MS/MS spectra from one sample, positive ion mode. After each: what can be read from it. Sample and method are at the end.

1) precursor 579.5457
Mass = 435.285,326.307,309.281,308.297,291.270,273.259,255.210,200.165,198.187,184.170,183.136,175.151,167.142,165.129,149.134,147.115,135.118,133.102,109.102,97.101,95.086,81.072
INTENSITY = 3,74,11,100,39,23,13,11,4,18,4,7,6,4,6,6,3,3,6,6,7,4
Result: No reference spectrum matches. Candidate ion formulas, none certain: C36H71N2O3+, score 0.48. Low-mass fragments fit 149.134 C11H17+, 109.102 C8H13+, 97.101 C7H13+, 95.086 C7H11+. tR 490 s.

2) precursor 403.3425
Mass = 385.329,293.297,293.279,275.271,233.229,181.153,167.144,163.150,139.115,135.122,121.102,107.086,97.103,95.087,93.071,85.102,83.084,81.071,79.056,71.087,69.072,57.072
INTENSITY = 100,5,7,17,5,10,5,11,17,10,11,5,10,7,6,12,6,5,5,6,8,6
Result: Ion formula probably C23H47O5+. tR 483 s.

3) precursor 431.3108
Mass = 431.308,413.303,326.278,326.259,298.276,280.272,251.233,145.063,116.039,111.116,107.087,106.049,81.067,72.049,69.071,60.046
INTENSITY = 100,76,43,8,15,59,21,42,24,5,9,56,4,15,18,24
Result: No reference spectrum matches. No confident formula. Neutral losses: H2O to 413.303. Low-mass fragments fit 111.116 C8H15+, 107.087 C8H11+, 69.071 C5H9+. tR 485 s.

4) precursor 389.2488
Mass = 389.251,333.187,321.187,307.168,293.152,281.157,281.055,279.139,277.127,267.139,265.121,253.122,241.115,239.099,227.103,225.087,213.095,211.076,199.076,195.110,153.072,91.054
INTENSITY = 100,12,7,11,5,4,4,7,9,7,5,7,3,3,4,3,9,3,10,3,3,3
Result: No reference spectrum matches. Candidate ion formulas, none certain: C19H37N2O4S+, score 0.09. Neutral losses: C4H8 to 333.187, C5H8 to 321.187. tR 492 s.

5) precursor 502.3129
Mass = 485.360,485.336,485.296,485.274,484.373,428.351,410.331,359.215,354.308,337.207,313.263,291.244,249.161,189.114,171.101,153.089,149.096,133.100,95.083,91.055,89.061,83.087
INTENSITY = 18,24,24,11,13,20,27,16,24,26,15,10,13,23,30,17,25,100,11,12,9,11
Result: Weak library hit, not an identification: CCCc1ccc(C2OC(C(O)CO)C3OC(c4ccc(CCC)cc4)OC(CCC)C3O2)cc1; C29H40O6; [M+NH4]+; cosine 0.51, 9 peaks. No confident formula. Low-mass fragments fit 91.055 C7H7+, 89.061 C4H9O2+, 83.087 C6H11+. tR 488 s.

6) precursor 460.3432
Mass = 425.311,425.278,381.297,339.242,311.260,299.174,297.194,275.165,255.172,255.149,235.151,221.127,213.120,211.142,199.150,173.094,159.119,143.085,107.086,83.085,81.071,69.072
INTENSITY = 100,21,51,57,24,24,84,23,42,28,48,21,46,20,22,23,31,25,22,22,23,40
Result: Ion formula probably C28H46NO4+. tR 493 s.

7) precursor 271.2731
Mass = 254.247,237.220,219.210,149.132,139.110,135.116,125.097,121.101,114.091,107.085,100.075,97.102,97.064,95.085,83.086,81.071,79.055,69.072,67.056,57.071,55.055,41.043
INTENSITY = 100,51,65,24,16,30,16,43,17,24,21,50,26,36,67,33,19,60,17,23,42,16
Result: C16H35N2O+; most likely C16H34N2O as [M+H]+. No structure assigned. Class: Fatty Acyls. tR 488 s.
Ranked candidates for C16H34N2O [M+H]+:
16-aminohexadecanamide, NCCCCCCCCCCCCCCCC(N)=O, p=0.16
other, p=0.84

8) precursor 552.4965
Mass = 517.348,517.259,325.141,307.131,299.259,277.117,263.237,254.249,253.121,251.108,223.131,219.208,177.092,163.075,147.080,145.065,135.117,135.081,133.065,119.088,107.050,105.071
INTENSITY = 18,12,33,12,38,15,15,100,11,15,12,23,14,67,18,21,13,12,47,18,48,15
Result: Ion formula probably C34H66NO4+. This scan alone may not settle the call. tR 490 s.

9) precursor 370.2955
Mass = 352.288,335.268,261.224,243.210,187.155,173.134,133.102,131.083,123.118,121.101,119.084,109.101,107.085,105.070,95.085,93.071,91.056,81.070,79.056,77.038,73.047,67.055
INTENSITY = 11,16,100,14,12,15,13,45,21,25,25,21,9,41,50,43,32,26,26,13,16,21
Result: Fragment formulas: 261.224 C18H29O+, 105.070 C8H9+, 95.085 C7H11+, 93.071 C7H9+. Likely the lipid MG 18:3 (C21H36O4, [M+NH4]+). tR 485 s.

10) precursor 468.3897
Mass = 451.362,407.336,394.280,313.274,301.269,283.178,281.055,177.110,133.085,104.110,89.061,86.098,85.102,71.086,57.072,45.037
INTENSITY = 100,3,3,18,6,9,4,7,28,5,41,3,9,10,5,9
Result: Assigned ions: 451.362 C24H51O7+, 85.102 C6H13+, 71.086 C5H11+. Tentatively Hexaethylene glycol monododecyl ether, CCCCCCCCCCCCOCCOCCOCCOCCOCCOCCO or a related isomer (C24H50O7, [M+NH4]+). tR 484 s.
Ranked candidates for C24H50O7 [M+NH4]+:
Hexaethylene glycol monododecyl ether, CCCCCCCCCCCCOCCOCCOCCOCCOCCOCCO, p=0.63
other, p=0.37

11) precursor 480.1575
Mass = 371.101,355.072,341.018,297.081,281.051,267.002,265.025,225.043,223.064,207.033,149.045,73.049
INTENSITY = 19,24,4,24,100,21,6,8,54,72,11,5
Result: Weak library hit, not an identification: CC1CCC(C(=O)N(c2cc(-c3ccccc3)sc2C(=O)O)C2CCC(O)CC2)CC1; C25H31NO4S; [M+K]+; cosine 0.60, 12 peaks. No confident formula. tR 485 s.

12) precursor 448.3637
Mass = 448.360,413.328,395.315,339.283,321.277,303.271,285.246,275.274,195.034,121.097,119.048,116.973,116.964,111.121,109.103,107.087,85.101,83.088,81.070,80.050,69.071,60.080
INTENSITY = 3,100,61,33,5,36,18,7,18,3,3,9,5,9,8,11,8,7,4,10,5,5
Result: Tentatively Sorbitan stearate, CCCCCCCCCCCCCCCCCC(=O)OCC(O)C1OCC(O)C1O or a related isomer (C24H46O6, [M+NH4]+). This scan alone may not settle the call. tR 492 s.
Ranked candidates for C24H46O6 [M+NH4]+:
Sorbitan stearate, CCCCCCCCCCCCCCCCCC(=O)OCC(O)C1OCC(O)C1O, p=0.53
Diglyceryl monooleate, CCCCCCCCC=CCCCCCCCC(=O)OCC(O)COCC(O)CO, p=0.03
other, p=0.44

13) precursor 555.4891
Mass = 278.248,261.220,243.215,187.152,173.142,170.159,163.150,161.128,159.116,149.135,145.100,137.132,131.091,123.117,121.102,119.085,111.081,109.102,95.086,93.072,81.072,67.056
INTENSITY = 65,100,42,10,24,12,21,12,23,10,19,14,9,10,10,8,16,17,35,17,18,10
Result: Peaks explained: 278.248 C18H32NO+, 261.220 C18H29O+, 95.086 C7H11+. Ion formula probably C36H63N2O2+. tR 485 s.

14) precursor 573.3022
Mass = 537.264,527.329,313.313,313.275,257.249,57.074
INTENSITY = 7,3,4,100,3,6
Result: Likely the lipid LPI 16:0 (C25H49O12P, [M+H]+). tR 491 s.

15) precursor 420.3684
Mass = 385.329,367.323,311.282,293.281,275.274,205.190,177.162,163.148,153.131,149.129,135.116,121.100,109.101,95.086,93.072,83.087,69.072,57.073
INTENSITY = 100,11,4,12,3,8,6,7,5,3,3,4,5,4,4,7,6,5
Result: Ion formula probably C23H50NO5+. This ion alone may not settle the call. tR 483 s.

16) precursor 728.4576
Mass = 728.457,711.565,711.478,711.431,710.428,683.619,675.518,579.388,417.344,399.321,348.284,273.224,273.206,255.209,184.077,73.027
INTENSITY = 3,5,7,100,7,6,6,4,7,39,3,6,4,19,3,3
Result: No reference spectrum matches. Candidate ion formulas, none certain: C36H67NNaO12+, score 0.10. Neutral losses: NH3 to 711.431. tR 485 s.

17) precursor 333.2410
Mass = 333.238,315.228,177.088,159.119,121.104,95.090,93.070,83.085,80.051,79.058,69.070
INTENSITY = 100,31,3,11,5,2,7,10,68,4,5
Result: Composition C19H34NaO3+; not identified further. This ion alone may not settle the call. tR 493 s.

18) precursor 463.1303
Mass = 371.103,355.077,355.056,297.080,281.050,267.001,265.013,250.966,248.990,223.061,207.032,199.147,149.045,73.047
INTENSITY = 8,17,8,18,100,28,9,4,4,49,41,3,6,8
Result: Reads as siloxane background ion. tR 485 s.

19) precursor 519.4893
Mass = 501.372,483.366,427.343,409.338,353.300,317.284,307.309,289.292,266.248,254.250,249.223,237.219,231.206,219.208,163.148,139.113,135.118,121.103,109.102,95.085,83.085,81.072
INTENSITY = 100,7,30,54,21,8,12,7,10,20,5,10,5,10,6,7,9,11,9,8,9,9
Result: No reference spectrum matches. No confident formula. Low-mass fragments fit 135.118 C10H15+, 121.103 C9H13+, 109.102 C8H13+, 83.085 C6H11+. tR 487 s.

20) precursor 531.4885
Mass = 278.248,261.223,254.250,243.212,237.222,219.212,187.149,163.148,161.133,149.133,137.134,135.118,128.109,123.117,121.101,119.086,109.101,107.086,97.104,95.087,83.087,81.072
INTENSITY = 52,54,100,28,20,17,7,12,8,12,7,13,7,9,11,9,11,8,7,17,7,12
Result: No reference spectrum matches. Candidate ion formulas, none certain: C34H63N2O2+, score 0.35. Low-mass fragments fit 149.133 C11H17+, 135.118 C10H15+, 119.086 C9H11+, 109.101 C8H13+, 95.087 C7H11+. tR 487 s.

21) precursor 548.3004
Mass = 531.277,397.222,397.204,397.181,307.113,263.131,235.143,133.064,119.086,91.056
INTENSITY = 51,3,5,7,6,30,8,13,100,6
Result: Ion formula probably C33H42NO6+. tR 485 s.

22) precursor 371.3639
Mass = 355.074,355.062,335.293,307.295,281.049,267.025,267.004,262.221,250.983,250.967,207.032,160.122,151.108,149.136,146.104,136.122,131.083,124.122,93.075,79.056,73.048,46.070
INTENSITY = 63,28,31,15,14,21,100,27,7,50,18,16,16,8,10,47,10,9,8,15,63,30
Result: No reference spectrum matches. No confident formula. Low-mass fragments fit 79.056 C6H7+. tR 484 s.

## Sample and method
Source given for the study: unidentified soil organisms
Instrument: TripleTOF 5600
Sample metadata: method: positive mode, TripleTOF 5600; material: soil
Title: Nitrogen deposition soil samples
Repository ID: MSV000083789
